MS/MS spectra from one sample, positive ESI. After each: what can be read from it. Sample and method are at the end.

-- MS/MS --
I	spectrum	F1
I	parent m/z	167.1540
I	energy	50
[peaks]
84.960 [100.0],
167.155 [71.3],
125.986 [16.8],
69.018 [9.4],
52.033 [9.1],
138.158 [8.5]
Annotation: Tentative composition C10H19N2+. Some main peaks are unassigned, so the spectrum may be mixed. The spectrum may be mixed. Elutes at 11.9 min.

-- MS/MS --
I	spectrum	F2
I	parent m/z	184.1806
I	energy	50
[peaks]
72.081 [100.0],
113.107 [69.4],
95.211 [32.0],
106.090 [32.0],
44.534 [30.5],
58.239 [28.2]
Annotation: C10H22N3+; most likely C10H21N3 as [M+H]+. No structure assigned. Elutes at 11.9 min.
Assigned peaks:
- 72.081 C4H10N+
- 113.107 C6H13N2+

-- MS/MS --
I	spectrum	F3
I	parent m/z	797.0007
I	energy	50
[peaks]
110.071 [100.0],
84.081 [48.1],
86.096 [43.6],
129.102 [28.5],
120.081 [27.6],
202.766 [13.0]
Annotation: Low-mass fragments fit 129.102 C6H13N2O+, 120.081 C8H10N+, 110.071 C5H8N3+, 86.096 C5H12N+, 84.081 C5H10N+. The spectrum may be mixed. Elutes at 12.0 min.

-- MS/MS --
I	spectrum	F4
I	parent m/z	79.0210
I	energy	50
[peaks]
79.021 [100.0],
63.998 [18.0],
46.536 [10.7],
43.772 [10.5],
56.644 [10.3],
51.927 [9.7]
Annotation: Composition C2H7OS+; not identified further. This scan alone may not settle the call. Elutes at 11.9 min.

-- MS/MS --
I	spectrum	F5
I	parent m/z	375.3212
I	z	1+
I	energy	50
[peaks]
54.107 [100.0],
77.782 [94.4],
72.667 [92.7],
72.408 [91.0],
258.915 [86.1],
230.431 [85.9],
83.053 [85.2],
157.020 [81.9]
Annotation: Tentative composition C20H43N2O4+. This scan alone may not settle the call. Some main peaks are unassigned, so the spectrum may be mixed. Elutes at 11.9 min.

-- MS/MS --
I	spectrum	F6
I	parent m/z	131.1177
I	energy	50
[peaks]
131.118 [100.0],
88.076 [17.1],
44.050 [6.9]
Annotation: C6H15N2O+; most likely C6H14N2O as [M+H]+. No structure assigned. This scan alone may not settle the call. Elutes at 12.0 min.
Candidates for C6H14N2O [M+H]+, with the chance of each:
- 1-Piperazineethanol, OCCN1CCNCC1 (0.24)
- other (0.76)
Assigned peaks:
- 44.050 C2H6N+
- 88.076 C4H10NO+
- 131.118 precursor

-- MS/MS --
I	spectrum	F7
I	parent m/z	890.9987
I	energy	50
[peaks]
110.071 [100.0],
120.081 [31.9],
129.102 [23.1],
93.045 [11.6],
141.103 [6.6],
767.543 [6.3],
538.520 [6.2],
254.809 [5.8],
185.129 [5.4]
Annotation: Low-mass fragments fit 129.102 C6H13N2O+, 120.081 C8H10N+, 110.071 C5H8N3+, 93.045 C5H5N2+. The spectrum may be mixed. Elutes at 11.9 min.

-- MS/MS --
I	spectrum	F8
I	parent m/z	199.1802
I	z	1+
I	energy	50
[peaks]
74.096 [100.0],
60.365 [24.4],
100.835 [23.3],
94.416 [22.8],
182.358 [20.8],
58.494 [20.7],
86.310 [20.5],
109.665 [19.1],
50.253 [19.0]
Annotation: Composition C11H23N2O+; not identified further. This scan alone may not settle the call. Some main peaks are unassigned, so the spectrum may be mixed. Elutes at 12.0 min.

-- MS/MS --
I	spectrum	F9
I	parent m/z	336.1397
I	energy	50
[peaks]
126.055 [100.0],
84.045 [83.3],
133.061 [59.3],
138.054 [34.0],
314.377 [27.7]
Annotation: Likely Aspartylglycosamine, CC(=O)NC1C(NC(=O)CC(N)C(=O)O)OC(CO)C(O)C1O (C12H21N3O8, [M+H]+). Elutes at 11.9 min.
Candidates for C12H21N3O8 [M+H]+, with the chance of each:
- Aspartylglycosamine, CC(=O)NC1C(NC(=O)CC(N)C(=O)O)OC(CO)C(O)C1O (0.81)
- CC(=O)NC1C(NC(=O)CC(O)C(N)=O)OC(CO)C(O)C1O (0.05)
- CC(=O)NC1C(NC(CC(N)=O)C(=O)O)OC(CO)C(O)C1O (0.05)
- other (0.09)
Assigned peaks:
- 84.045 C4H6NO+
- 126.055 C6H8NO2+
- 133.061 C4H9N2O3+ (*NC(=O)CC(N)C(=O)O)
- 138.054 C7H8NO2+

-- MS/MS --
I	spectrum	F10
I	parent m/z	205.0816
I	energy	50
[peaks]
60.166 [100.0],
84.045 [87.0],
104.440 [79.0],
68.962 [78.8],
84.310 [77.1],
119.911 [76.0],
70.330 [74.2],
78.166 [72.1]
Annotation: Tentative composition C7H13N2O5+. Some main peaks are unassigned, so the spectrum may be mixed. Elutes at 11.9 min.

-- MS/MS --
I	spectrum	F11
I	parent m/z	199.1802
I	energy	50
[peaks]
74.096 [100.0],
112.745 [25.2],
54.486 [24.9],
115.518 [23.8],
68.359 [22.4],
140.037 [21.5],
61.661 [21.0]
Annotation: Composition C11H23N2O+; not identified further. This scan alone may not settle the call. Some main peaks are unassigned, so the spectrum may be mixed. Elutes at 11.9 min.

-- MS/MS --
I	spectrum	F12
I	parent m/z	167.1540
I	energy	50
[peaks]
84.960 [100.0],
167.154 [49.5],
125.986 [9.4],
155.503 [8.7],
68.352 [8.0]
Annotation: Likely inorganic or metal-containing ion. This scan alone may not settle the call. The spectrum may be mixed. Elutes at 12.0 min.

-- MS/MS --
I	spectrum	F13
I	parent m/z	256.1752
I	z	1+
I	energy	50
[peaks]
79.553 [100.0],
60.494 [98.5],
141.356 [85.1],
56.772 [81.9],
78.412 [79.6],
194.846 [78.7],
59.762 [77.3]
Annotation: Tentative composition C10H26NO6+. This ion alone may not settle the call. Some main peaks are unassigned, so the spectrum may be mixed. Elutes at 12.0 min.

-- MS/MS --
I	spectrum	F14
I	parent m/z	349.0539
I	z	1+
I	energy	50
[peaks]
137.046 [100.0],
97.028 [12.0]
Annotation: Likely Inosine-5'-monophosphate, O=c1nc[nH]c2c1ncn2C1OC(COP(=O)(O)O)C(O)C1O (C10H13N4O8P, [M+H]+). Likely class: Purine nucleotides. Elutes at 11.9 min.
Candidates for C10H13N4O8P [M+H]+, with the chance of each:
- Inosine-5'-monophosphate, O=c1nc[nH]c2c1ncn2C1OC(COP(=O)(O)O)C(O)C1O (0.88)
- other (0.12)
Assigned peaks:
- 97.028 C5H5O2+
- 137.046 C5H5N4O+ (*n1cnc2c(=O)nc[nH]c21)

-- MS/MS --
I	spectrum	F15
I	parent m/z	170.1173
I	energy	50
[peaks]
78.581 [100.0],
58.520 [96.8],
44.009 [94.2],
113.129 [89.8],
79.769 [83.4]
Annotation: Tentative composition C9H16NO2+. This scan alone may not settle the call. Some main peaks are unassigned, so the spectrum may be mixed. Elutes at 12.0 min.

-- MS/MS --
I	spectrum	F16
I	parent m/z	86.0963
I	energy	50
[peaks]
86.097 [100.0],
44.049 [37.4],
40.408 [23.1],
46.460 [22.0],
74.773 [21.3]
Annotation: Composition C5H12N+; not identified further. This scan alone may not settle the call. Elutes at 11.9 min.

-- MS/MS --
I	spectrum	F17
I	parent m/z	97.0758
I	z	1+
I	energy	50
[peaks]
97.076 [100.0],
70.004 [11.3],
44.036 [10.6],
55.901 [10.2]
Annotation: Composition C5H9N2+; not identified further. This scan alone may not settle the call. Elutes at 12.0 min.

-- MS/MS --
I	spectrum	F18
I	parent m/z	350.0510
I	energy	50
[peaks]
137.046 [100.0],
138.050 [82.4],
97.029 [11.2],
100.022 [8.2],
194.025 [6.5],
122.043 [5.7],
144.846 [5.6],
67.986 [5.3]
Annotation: Candidate ion formulas, none certain: C16H16NO4S2+ (72% of fragment height). The first would be C16H15NO4S2 as [M+H]+. Under C16H16NO4S2+: peaks explained: 100.022 C4H6NS+, 97.029 C5H5O2+. The spectrum may be mixed. Elutes at 11.9 min.

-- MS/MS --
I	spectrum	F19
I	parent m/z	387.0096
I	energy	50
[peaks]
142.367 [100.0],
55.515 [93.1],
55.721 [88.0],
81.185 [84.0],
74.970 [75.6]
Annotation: Composition C10H13KN4O8P+; not identified further. This ion alone may not settle the call. Some main peaks are unassigned, so the spectrum may be mixed. Elutes at 12.0 min.

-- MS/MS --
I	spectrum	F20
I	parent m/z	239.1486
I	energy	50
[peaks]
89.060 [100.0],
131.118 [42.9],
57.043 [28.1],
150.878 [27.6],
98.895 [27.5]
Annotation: C10H23O6+; most likely C10H22O6 as [M+H]+. No structure assigned. Elutes at 11.9 min.

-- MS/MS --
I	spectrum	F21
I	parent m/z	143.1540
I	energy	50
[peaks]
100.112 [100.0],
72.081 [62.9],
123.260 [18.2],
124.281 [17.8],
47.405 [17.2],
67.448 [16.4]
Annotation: Composition C8H19N2+; not identified further. Elutes at 11.9 min.
Assigned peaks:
- 72.081 C4H10N+
- 100.112 C6H14N+

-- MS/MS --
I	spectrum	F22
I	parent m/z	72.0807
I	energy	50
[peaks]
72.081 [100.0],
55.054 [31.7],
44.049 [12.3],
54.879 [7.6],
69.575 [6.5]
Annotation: C4H10N+; most likely C4H9N as [M+H]+. No structure assigned. Elutes at 11.9 min.
Candidates, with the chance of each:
- Pyrrolidine, C1CCNC1 as [M+H]+ (0.22)
- 1-aminobutan-2-ol, CCC(O)CN as [M+H-H2O]+ (0.03)
- other (0.75)
Assigned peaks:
- 44.049 C2H6N+
- 55.054 C4H7+
- 72.081 precursor

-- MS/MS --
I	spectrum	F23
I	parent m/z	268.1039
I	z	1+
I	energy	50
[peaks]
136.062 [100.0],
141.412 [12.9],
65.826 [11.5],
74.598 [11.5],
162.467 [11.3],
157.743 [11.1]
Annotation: Composition C10H14N5O4+; not identified further. This scan alone may not settle the call. Elutes at 11.9 min.
Candidates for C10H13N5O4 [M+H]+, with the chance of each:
- 2-(hydroxymethyl)-5-(2-imino-1H-purin-9-yl)oxolane-3,4-diol, N=c1nc2c(c[nH]1)ncn2C1OC(CO)C(O)C1O (0.14)
- Adenosine, Nc1ncnc2c1ncn2C1OC(CO)C(O)C1O (0.05)
- 2-(6-aminopurin-9-yl)oxane-3,4,5-triol, Nc1ncnc2c1ncn2C1OCC(O)C(O)C1O (0.04)
- other (0.77)
Assigned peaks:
- 136.062 C5H6N5+

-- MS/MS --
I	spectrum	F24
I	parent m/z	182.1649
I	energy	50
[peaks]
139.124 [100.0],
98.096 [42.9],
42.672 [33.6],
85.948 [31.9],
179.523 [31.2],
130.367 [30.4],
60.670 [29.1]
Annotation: C10H20N3+; most likely C10H19N3 as [M+H]+. No structure assigned. Some main peaks are unassigned, so the spectrum may be mixed. Elutes at 11.9 min.

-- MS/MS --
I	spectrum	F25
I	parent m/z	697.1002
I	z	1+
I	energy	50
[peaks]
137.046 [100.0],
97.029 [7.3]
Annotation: Composition C20H27N8O16P2+; not identified further. This scan alone may not settle the call. Elutes at 11.9 min.
Candidates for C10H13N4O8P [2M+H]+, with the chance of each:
- Inosine-5'-monophosphate, O=c1nc[nH]c2c1ncn2C1OC(COP(=O)(O)O)C(O)C1O (0.30)
- other (0.70)
Assigned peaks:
- 97.029 C5H5O2+
- 137.046 C5H5N4O+

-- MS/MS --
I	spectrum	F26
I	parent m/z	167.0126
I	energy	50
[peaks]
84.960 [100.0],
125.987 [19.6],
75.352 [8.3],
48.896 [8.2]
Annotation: Probably not a sample metabolite as such: calcium adduct ion, CaC5H7N2O2+. This scan alone may not settle the call. Elutes at 11.9 min.

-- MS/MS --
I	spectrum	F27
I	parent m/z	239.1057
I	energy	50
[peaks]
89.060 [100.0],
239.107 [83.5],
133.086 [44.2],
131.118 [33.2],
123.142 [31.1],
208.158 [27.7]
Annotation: Tentative composition C8H19N2O4S+. The spectrum may be mixed. Elutes at 11.9 min.
Candidates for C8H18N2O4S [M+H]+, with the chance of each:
- 4-(2-Hydroxyethyl)-1-piperazineethanesulfonic acid, O=S(=O)(O)CCN1CCN(CCO)CC1 (0.34)
- other (0.66)
Assigned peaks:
- 89.060 C4H9O2+
- 131.118 C6H15N2O+
- 133.086 C6H13O3+
- 239.107 precursor

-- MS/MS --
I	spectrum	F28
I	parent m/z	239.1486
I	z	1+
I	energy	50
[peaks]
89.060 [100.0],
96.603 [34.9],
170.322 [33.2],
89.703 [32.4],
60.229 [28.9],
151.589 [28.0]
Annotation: Composition C10H23O6+; not identified further. This scan alone may not settle the call. Elutes at 12.0 min.

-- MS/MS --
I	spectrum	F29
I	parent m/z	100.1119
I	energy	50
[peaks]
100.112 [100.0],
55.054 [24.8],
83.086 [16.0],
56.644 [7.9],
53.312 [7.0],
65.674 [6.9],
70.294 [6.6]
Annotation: Composition C6H14N+; not identified further. Elutes at 11.9 min.
Assigned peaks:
- 55.054 C4H7+
- 83.086 C6H11+
- 100.112 precursor

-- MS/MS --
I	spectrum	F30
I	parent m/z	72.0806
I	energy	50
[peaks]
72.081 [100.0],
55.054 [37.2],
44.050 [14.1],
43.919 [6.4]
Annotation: C4H10N+; most likely C4H9N as [M+H]+. No structure assigned. Elutes at 11.9 min.
Candidates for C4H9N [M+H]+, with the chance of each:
- Pyrrolidine, C1CCNC1 (0.18)
- other (0.82)
Assigned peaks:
- 44.050 C2H6N+
- 55.054 C4H7+
- 72.081 precursor

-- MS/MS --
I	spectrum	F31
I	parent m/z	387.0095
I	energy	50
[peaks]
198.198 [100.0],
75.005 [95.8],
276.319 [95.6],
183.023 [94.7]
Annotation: Composition C10H13KN4O8P+; not identified further. This ion alone may not settle the call. Some main peaks are unassigned, so the spectrum may be mixed. Elutes at 11.9 min.

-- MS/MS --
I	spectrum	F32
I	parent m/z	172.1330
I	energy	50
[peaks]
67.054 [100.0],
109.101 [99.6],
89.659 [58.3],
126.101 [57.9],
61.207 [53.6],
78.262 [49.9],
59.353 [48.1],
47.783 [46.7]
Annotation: Composition C9H18NO2+; not identified further. Some main peaks are unassigned, so the spectrum may be mixed. Elutes at 12.0 min.

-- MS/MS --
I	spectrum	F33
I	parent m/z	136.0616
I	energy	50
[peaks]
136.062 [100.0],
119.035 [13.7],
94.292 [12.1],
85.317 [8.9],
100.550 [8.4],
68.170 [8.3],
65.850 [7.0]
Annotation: Composition C5H6N5+; not identified further. This scan alone may not settle the call. Elutes at 12.0 min.

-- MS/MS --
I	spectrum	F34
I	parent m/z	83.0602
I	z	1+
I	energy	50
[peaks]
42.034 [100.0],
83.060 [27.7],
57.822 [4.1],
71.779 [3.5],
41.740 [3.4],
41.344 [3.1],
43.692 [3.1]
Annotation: Composition C4H7N2+; not identified further. This scan alone may not settle the call. Elutes at 12.0 min.
Assigned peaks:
- 42.034 C2H4N+
- 83.060 precursor

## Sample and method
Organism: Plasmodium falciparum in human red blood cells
Instrument: Thermo Orbitrap Exploris 240
Material: red blood cells
Health: infected
Time: 12 h
Strain: PfD7-GFP
Dose: 41 µM
Sample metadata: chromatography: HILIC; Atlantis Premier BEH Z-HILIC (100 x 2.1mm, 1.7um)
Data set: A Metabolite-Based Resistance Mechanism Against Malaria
